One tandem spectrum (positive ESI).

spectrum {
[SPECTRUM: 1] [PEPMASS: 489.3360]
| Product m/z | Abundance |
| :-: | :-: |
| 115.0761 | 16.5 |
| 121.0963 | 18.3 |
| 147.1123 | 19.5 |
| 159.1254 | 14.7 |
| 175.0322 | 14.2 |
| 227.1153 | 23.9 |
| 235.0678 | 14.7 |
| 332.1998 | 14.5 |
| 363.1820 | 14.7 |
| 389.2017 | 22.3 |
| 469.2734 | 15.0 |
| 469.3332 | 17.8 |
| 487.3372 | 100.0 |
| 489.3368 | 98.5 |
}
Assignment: Fragments with one fitting formula: 147.1123 C6H15N2O2+, 121.0963 C4H13N2O2+, 115.0761 C6H11O2+. No formula scored well. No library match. tR 339 s.

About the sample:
Organism listed for the study: Homo sapiens
Instrument: maXis
Preparation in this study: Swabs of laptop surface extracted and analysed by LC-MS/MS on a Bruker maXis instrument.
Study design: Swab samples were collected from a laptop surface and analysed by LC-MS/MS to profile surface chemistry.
Setting: laptop surface
Material: laptop surface swab
Data set: laptop v3
